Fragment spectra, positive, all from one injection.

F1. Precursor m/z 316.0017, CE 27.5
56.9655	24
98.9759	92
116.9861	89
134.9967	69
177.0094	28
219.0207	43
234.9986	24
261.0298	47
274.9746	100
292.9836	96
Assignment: Likely inorganic or metal-containing ion.

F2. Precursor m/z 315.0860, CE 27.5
241.0493	3	C14H9O4+ (C3H6O2 lost)
243.0650	2
257.0451	2
269.0451	2
271.0606	1
272.0679	35	C15H12O5+•
300.0630	60	C16H12O6+•
315.0862	100	C17H15O6+ precursor
Assignment: Tentatively Pilloin, COc1cc(O)c2c(=O)cc(-c3ccc(OC)c(O)c3)oc2c1 (C17H14O6, [M+H]+). Class: Flavonoids.
Chance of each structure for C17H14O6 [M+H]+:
- Pilloin, COc1cc(O)c2c(=O)cc(-c3ccc(OC)c(O)c3)oc2c1 (0.69)
- Velutin, COc1cc(O)c2c(=O)cc(-c3ccc(O)c(OC)c3)oc2c1 (0.08)
- not listed (0.23)

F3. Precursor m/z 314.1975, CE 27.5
55.0551	2
67.0551	5	C5H7+
81.0706	7	C6H9+
95.0861	7	C7H11+
109.1016	3
119.0354	2
136.0619	100	C5H6N5+
137.0458	2
179.1432	5	C12H19O+
314.1975	30	C17H24N5O+ precursor
Assignment: Best ion formula, uncertain: C17H24N5O+. Class: Imidazopyrimidines.

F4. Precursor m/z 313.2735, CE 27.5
57.0344	25	C3H5O+
57.0708	73	C4H9+
67.0551	14	C5H7+
69.0707	13	C5H9+
71.0863	44	C5H11+
81.0706	18	C6H9+
83.0862	13	C6H11+
85.1018	24	C6H13+
95.0861	26	C7H11+
313.2737	100	C19H37O3+ precursor
Assignment: Tentatively the lipid MG 16:0 (C19H38O4, [M+H-H2O]+).

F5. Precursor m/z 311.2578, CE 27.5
55.0551	51	C4H7+
57.0344	21	C3H5O+
57.0708	26	C4H9+
69.0707	60	C5H9+
71.0863	17	C5H11+
81.0706	11	C6H9+
83.0862	56	C6H11+
97.1017	36	C7H13+
111.1173	12	C8H15+
311.2581	100	C19H35O3+ precursor
Assignment: Tentatively the lipid MG 16:1 (C19H36O4, [M+H-H2O]+).

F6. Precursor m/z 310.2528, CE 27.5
70.0660	7	C4H8N+
79.0550	7	C6H7+
93.0704	7	C7H9+
105.0704	8	C8H9+
122.0968	8	C8H12N+
129.0701	8	C10H9+
131.0858	8	C10H11+
173.1329	6	C13H17+
186.1279	9	C13H16N+
310.2529	100	C22H32N+ precursor
Assignment: Best ion formula, uncertain: C22H32N+.

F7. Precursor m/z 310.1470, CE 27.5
55.0551	15	C4H7+
58.9958	16	C2H3S+
68.0502	15	C4H6N+
83.0498	35	C5H7O+
126.0374	26	C6H8NS+
137.0421	100	C8H9S+
146.0270	19	C5H8NO2S+
172.0428	88	C7H10NO2S+
221.0995	13	C13H17OS+ (C3H7NO2 lost)
310.1469	78	C16H24NO3S+ precursor
Assignment: Likely formula C16H23NO3S ([M+H]+, ion C16H24NO3S+). Class: Carboxylic acids and derivatives.

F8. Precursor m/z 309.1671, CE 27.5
55.0551	20	C4H7+
67.0550	17	C5H7+
69.0707	14	C5H9+
79.0549	18	C6H7+
81.0706	30	C6H9+
93.0705	18	C7H9+
95.0861	24	C7H11+
123.0807	19	C8H11O+
147.0441	38	C9H7O2+
309.1673	100	C15H26NaO5+ precursor
Assignment: Best ion formula, uncertain: C15H26NaO5+.

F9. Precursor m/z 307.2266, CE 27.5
55.0551	36	C4H7+
67.0550	27	C5H7+
79.0549	60	C6H7+
91.0548	31	C7H7+
93.0704	29	C7H9+
97.1017	27	C7H13+
105.0702	34	C8H9+
107.0859	100	C8H11+
125.0963	35	C8H13O+
275.2005	60	C18H27O2+ (CH4O lost)
Assignment: Tentatively the lipid FA 18:4;O methyl ester (C19H30O3, [M+H]+).

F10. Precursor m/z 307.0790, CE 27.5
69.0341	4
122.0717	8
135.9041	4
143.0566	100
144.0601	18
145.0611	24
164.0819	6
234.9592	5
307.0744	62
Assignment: By mass alone: 145.0611 C5H9N2O3+, 122.0717 C6H8N3+. Candidate ion formulas, none certain: C11H11N6O5+ 0.11.

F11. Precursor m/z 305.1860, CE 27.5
84.0451	8	C4H6NO+
85.0291	15	C4H5O2+
102.0554	7	C4H8NO2+
118.0654	7	C8H8N+
130.0500	41	C5H8NO3+
136.0757	5	C8H10NO+
143.0565	15
176.1435	100	C12H18N+
288.1592	6	C17H22NO3+ (NH3 lost)
305.1858	23	C17H25N2O3+ precursor
Assignment: Likely formula C17H24N2O3 ([M+H]+, ion C17H25N2O3+). Class: Carboxylic acids and derivatives.
Chance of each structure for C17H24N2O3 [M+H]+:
- NC(CCC(=O)Nc1ccc(C2CCCCC2)cc1)C(=O)O (in silico) (0.13)
- not listed (0.87)

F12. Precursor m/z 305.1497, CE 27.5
108.0811	17	C7H10N+
136.0758	82	C8H10NO+
139.0392	11	C7H7O3+
143.0565	100
164.0707	34	C9H10NO2+
241.1339	21	C15H17N2O+ (CH2O2 + H2O lost)
259.1444	23	C15H19N2O2+ (CH2O2 lost)
269.1288	38	C16H17N2O2+ (2 H2O lost)
287.1390	35	C16H19N2O3+ (H2O lost)
305.1493	70	C16H21N2O4+ precursor
Assignment: Likely formula C16H20N2O4 ([M+H]+, ion C16H21N2O4+).

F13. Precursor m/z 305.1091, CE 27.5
87.0671	3
143.0564	100	C4H7N4O2+
305.1089	3	C10H17N4O7+ precursor
Assignment: [M+H]+ of C10H16N4O7; probably Vicine, Nc1nc(N)c(OC2OC(CO)C(O)C(O)C2O)c(=O)[nH]1 or a near isomer.
Chance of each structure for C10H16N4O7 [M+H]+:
- Vicine, Nc1nc(N)c(OC2OC(CO)C(O)C(O)C2O)c(=O)[nH]1 (0.22)
- not listed (0.78)

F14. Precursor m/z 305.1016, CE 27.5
111.0444	4
119.0493	12	C8H7O+
122.0366	4
137.0598	75	C8H9O2+
139.0390	100	C7H7O3+
143.0567	31
147.0441	14	C9H7O2+
175.0756	5	C11H11O2+
179.0704	13	C10H11O3+
221.0810	4	C12H13O4+ (C4H4O2 lost)
Assignment: Tentatively Symplocosidin, COc1cc(C2Oc3cc(O)cc(O)c3CC2O)ccc1O (C16H16O6, [M+H]+). Class: Flavonoids.
Chance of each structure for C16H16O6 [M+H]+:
- Symplocosidin, COc1cc(C2Oc3cc(O)cc(O)c3CC2O)ccc1O (0.55)
- 4'-O-Methylcatechin, COc1ccc(C2Oc3cc(O)cc(O)c3CC2O)cc1O (0.10)
- not listed (0.35)

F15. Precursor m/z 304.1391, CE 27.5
69.0707	46	C5H9+
71.0864	23	C5H11+
85.0291	74	C4H5O2+
97.0290	50	C5H5O2+
114.0918	20	C6H12NO+
127.0393	17	C6H7O3+
142.0863	100	C7H12NO2+
153.0184	19	C7H5O4+
184.0970	84	C9H14NO3+
208.0969	17	C11H14NO3+ (C2H8O4 lost)
Assignment: Likely formula C13H21NO7 ([M+H]+, ion C13H22NO7+).

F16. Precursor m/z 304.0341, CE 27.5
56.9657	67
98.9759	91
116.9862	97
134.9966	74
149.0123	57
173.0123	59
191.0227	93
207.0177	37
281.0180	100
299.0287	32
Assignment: Not annotated.

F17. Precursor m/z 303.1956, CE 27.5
68.9979	23	C3HO2+
137.0234	79	C7H5O3+
151.0392	25	C8H7O3+
153.0183	100
165.0182	30
183.0290	25
201.0547	40
229.0497	68
257.0447	42
285.1852	26	C19H25O2+ (H2O lost)
Assignment: Best ion formula, uncertain: C19H27O3+.

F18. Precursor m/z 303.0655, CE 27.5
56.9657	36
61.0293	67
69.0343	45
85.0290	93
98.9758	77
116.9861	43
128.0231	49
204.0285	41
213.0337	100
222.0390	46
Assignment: No annotation.

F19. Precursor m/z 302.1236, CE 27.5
67.0551	33	C5H7+
69.0343	21	C4H5O+
69.0706	14	C5H9+
85.0291	42	C4H5O2+
95.0497	56	C6H7O+
97.0289	36	C5H5O2+
112.0761	38	C6H10NO+
140.0706	100	C7H10NO2+
182.0814	66	C9H12NO3+
206.0810	15	C11H12NO3+ (C2H8O4 lost)
Assignment: Likely formula C13H19NO7 ([M+H]+, ion C13H20NO7+).
Chance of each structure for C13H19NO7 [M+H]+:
- CCC1=C(C)C(=O)N(C2OC(CO)C(O)C(O)C2O)C1=O (0.39)
- not listed (0.61)

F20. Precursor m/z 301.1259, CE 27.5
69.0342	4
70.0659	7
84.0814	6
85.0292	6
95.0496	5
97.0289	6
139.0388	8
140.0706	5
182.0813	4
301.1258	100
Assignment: By mass alone: 140.0706 C7H10NO2+, 97.0289 C5H5O2+, 95.0496 C6H7O+.

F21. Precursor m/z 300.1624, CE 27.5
67.0551	85	C5H7+
79.0550	18	C6H7+
81.0706	62	C6H9+
93.0704	21	C7H9+
95.0861	100	C7H11+
109.1015	76	C8H13+
122.0273	42	C3H8NO2S+
151.1483	59	C11H19+
179.1431	50	C12H19O+
285.0738	30
Assignment: Likely formula C15H25NO3S ([M+H]+, ion C15H26NO3S+).

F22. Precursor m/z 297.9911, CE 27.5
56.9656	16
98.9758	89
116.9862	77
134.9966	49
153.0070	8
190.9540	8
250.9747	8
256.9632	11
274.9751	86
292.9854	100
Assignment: Likely inorganic or metal-containing ion.

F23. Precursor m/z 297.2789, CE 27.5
55.0551	18	C4H7+
67.0550	10	C5H7+
69.0707	100	C5H9+
81.0705	26	C6H9+
83.0862	19	C6H11+
93.0704	12	C7H9+
95.0861	24	C7H11+
109.1015	15	C8H13+
111.1171	15	C8H15+
297.2787	35	C19H37O2+ precursor
Assignment: Tentatively the lipid FA 18:1 methyl ester (C19H36O2, [M+H]+).

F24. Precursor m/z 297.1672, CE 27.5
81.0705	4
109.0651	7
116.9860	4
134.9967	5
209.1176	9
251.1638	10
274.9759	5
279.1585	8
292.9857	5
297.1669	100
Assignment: No confident match or formula.

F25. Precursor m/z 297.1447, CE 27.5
57.0345	3	C3H5O+
69.0343	5	C4H5O+
107.0495	5	C7H7O+
133.0761	10	C8H9N2+
136.0619	24
145.0760	15	C9H9N2+
163.0867	63	C9H11N2O+
166.0727	4
279.1325	4
297.1446	100	C14H21N2O5+ precursor
Assignment: Likely formula C14H20N2O5 ([M+H]+, ion C14H21N2O5+).
Chance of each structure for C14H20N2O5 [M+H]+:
- OCCc1nc2ccccc2n1CC(O)C(O)C(O)CO (in silico) (0.17)
- not listed (0.83)

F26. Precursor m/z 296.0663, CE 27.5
60.0817	3
71.0736	2
86.0971	21	C5H12N+
104.1074	100	C5H14NO+ choline
236.9925	38	C5H11KO6P+ (C3H9N lost)
296.0660	37	C8H20KNO6P+ precursor
Assignment: Likely Glycero-3-phosphocholine, C[N+](C)(C)CCOP(=O)([O-])OCC(O)CO (C8H20NO6P, [M+K]+). Class: Glycerophospholipids.
Chance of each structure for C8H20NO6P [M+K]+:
- Glycero-3-phosphocholine, C[N+](C)(C)CCOP(=O)([O-])OCC(O)CO (0.87)
- not listed (0.13)

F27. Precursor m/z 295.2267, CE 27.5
55.0552	47	C4H7+
67.0551	100	C5H7+
79.0548	60	C6H7+
81.0706	85	C6H9+
93.0705	86	C7H9+
95.0861	64	C7H11+
107.0862	52	C8H11+
135.1169	50	C10H15+
179.1431	100	C12H19O+
277.2168	62	C18H29O2+ (H2O lost)
Assignment: Tentatively the lipid FA 18:3;O (C18H30O3, [M+H]+).

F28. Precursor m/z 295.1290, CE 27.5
79.0550	18	C6H7+
84.0451	72	C4H6NO+
107.0496	100	C7H7O+
130.0500	37	C5H8NO3+
131.0493	14	C9H7O+
146.0602	11	C9H8NO+
149.0598	35	C9H9O2+
166.0864	25	C9H12NO2+
278.1028	6	C14H16NO5+ (NH3 lost)
295.1281	10	C14H19N2O5+ precursor
Assignment: Tentatively NC(CCC(=O)NC(CC(=O)O)c1ccccc1)C(=O)O (C14H18N2O5, [M+H]+).
Chance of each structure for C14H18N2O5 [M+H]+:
- NC(CCC(=O)NC(CC(=O)O)c1ccccc1)C(=O)O (0.62)
- Glutamylphenylalanine, NC(CCC(=O)NC(Cc1ccccc1)C(=O)O)C(=O)O (0.08)
- not listed (0.30)

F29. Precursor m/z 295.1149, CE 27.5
84.0450	7	C4H6NO+
94.0406	3
107.0495	9	C7H7O+
130.0500	4
146.0600	2
149.0598	4
150.0774	100	C6H8N5+
166.0866	2
295.1172	2	C11H15N6O4+ precursor
Assignment: Best ion formula, uncertain: C11H15N6O4+.

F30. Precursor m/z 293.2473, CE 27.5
67.0550	94	C5H7+
69.0707	10	C5H9+
79.0549	15	C6H7+
81.0706	100	C6H9+
93.0705	14	C7H9+
95.0861	77	C7H11+
109.1015	44	C8H13+
123.1171	28	C9H15+
137.1325	11	C10H17+
293.2476	26	C19H33O2+ precursor
Assignment: Tentatively the lipid FA 18:3 methyl ester (C19H32O2, [M+H]+).

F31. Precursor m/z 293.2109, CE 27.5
67.0551	78	C5H7+
69.0705	58	C5H9+
79.0549	66	C6H7+
81.0343	61	C5H5O+
81.0706	98	C6H9+
91.0548	65	C7H7+
93.0705	53	C7H9+
95.0860	58	C7H11+
105.0702	84	C8H9+
275.2009	100	C18H27O2+ (H2O lost)
Assignment: Likely formula C18H28O3 ([M+H]+, ion C18H29O3+). Class: Fatty Acyls.

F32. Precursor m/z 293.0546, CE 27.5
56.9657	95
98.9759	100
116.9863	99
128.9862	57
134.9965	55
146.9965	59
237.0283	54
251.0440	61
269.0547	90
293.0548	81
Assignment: Likely calcium adduct ion: CaC9H17O8+.

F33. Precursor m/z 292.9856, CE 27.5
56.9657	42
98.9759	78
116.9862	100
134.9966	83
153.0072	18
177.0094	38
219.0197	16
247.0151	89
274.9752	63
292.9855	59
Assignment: Likely inorganic or metal-containing ion.

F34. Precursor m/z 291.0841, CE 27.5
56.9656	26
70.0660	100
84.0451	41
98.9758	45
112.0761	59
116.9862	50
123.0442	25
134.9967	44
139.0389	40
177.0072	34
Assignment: By mass alone: 139.0389 C7H7O3+, 123.0442 C7H7O2+, 112.0761 C6H10NO+.

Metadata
Species named by the depositors: Wisteria sinensis
Mass spectrometer: Q Exactive
Project: Reference metabolome of Wisteria sinensis, several tissues, redundant spectra removed
